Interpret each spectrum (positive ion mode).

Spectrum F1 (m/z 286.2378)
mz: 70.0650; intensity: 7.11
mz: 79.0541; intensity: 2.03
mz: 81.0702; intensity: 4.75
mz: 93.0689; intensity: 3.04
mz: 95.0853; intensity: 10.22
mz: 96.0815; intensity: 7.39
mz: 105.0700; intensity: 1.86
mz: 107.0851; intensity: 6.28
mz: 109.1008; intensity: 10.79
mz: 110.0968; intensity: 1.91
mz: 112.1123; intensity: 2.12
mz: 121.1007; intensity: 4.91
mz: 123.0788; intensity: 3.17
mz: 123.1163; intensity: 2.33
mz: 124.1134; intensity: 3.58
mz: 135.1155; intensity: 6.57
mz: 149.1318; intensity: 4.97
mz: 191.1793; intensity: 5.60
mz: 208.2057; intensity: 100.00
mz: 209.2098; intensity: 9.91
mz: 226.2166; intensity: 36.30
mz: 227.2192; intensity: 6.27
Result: C16H32NO3+; most likely C16H31NO3 as [M+H]+. No structure assigned. Eluted at 3.7 min.
Peak assignments: 70.0650: C4H8N+ | 81.0702: C6H9+ | 95.0853: C7H11+ | 107.0851: C8H11+ | 109.1008: C8H13+ | 121.1007: C9H13+ | 135.1155: C10H15+ | 149.1318: C11H17+ | 191.1793: C14H23+ loss of C2H9NO3 | 208.2057: C14H26N+ loss of C2H6O3 | 226.2166: C14H28NO+ loss of C2H4O2

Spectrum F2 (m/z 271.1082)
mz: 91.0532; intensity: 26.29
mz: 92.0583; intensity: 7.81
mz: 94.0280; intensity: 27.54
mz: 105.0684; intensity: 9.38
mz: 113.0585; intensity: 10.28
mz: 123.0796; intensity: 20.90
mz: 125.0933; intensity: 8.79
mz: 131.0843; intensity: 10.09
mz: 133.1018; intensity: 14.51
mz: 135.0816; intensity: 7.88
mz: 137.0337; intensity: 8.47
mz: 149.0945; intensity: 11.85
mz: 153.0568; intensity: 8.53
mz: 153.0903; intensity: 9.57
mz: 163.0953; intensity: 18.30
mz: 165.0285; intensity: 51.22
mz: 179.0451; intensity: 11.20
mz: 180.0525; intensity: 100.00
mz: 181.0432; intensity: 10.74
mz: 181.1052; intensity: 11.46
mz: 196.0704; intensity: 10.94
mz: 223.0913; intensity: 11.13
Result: C15H15N2O3+; most likely C15H14N2O3 as [M+H]+. No structure assigned. A better scan would help confirm this. Eluted at 3.4 min.
Peak assignments: 91.0532: C7H7+ | 94.0280: C5H4NO+ | 105.0684: C8H9+ | 113.0585: C6H9O2+ | 131.0843: C10H11+ | 137.0337: C6H5N2O2+ | 165.0285: C7H5N2O3+ | 179.0451: C8H7N2O3+ loss of C7H8 | 180.0525: C8H8N2O3+•

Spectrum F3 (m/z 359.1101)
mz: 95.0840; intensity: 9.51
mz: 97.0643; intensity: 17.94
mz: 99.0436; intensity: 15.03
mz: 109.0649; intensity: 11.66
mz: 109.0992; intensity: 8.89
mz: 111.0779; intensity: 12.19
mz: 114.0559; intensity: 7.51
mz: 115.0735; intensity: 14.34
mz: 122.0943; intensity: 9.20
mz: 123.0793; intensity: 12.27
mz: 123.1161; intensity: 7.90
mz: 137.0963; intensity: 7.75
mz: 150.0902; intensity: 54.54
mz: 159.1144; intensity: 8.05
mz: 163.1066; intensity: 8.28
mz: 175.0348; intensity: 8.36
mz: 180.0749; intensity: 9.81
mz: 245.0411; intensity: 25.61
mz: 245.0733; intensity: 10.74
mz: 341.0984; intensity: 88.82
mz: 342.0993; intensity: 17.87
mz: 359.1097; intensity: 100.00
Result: Best ion formula, uncertain: C17H20NaO7+. Eluted at 3.7 min.
Peak assignments: 97.0643: C6H9O+ | 99.0436: C5H7O2+ | 109.0649: C7H9O+ | 111.0779: C5H12NaO+ | 123.1161: C9H15+ | 137.0963: C9H13O+ | 175.0348: C8H8NaO3+ | 245.0411: C11H10NaO5+ | 341.0984: C17H18NaO6+ loss of H2O | 359.1097: precursor

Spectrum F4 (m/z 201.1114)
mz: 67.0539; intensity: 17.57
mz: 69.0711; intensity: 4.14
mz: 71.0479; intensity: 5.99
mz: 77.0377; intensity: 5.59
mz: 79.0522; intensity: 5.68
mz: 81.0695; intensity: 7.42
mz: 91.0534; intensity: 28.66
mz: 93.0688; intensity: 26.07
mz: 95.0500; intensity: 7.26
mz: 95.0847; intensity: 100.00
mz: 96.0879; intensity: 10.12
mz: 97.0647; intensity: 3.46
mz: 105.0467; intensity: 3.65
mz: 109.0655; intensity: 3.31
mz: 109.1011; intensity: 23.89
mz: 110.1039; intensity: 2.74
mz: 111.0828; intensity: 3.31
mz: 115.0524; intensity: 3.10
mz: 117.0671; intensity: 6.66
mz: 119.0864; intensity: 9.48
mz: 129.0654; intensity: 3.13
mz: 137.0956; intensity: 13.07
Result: C10H17O4+; most likely C10H16O4 as [M+H]+. No structure assigned. Eluted at 3.3 min.
Peak assignments: 67.0539: C5H7+ | 71.0479: C4H7O+ | 77.0377: C6H5+ | 81.0695: C6H9+ | 91.0534: C7H7+ | 93.0688: C7H9+ | 95.0847: C7H11+ | 109.1011: C8H13+ loss of C2H4O4 | 137.0956: C9H13O+ loss of CH2O2 + H2O

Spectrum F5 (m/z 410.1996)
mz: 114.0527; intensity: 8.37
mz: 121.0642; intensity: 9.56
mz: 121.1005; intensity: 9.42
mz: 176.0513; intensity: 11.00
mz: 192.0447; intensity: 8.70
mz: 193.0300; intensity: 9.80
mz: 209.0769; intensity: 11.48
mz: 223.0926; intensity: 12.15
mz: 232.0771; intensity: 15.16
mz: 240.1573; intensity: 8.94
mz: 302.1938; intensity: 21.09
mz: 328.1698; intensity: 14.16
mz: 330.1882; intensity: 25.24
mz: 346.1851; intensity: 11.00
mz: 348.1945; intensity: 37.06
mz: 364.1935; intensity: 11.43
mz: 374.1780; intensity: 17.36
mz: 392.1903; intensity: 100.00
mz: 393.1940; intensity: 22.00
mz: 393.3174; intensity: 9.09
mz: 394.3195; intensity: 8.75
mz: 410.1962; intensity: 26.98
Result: Neutral losses: 2 H2O to 374.1780, CH2O2 to 364.1935. Fragments with one fitting formula: 121.1005 C9H13+. Eluted at 3.7 min.

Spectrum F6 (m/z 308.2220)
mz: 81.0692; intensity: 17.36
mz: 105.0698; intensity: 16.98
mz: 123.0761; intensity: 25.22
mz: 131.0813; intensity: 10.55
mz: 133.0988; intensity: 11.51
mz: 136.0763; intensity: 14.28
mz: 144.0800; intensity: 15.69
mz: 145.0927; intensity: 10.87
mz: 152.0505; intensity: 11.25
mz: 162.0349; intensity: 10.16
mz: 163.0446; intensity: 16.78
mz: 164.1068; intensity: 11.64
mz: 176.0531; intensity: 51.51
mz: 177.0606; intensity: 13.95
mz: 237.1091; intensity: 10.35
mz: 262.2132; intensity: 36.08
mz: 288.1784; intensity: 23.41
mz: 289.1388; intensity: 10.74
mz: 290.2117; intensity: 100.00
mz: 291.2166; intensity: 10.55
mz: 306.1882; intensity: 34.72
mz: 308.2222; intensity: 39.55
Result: C18H30NO3+; most likely C18H29NO3 as [M+H]+. No structure assigned. Eluted at 3.5 min.

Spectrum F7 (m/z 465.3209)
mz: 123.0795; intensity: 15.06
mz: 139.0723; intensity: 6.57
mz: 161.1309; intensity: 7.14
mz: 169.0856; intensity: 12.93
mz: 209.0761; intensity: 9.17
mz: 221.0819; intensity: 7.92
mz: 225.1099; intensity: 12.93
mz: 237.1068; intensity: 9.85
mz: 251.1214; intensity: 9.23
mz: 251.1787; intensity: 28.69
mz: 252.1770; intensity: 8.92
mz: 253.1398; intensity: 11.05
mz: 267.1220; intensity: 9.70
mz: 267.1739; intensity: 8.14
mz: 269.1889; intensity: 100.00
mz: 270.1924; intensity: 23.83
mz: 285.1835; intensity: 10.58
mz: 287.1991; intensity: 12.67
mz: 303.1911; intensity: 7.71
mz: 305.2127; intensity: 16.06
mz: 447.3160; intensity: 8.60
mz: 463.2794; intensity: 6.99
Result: Best ion formula, uncertain: C27H45O6+. Much of the strong signal is not assigned to this ion. Eluted at 3.7 min.

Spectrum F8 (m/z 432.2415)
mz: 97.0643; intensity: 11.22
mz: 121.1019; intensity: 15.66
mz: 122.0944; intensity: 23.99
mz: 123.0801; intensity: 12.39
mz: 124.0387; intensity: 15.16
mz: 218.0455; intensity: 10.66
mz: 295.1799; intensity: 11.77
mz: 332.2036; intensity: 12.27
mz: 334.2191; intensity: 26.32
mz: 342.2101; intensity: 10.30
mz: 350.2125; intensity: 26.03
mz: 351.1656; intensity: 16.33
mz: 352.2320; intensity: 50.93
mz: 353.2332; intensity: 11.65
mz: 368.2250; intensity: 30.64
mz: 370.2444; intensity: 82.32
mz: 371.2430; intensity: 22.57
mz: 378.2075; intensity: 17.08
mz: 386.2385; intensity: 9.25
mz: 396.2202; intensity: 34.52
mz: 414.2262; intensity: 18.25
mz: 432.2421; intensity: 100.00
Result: Neutral losses: 2 H2O to 396.2202, 3 H2O to 378.2075, CH2O2 + H2O to 368.2250. Fragments with one fitting formula: 124.0387 C6H6NO2+, 97.0643 C6H9O+. Eluted at 3.6 min.

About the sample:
Organism: Monocillium ligusticum
Instrument: impact HD
Preparation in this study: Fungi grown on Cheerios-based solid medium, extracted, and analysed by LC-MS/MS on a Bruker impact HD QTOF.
Material: fungal culture extract
Medium: Cheerios-based medium
Study: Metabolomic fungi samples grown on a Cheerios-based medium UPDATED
Keywords: Metabolomic, fungi, Microbes, Cheerios
Accession: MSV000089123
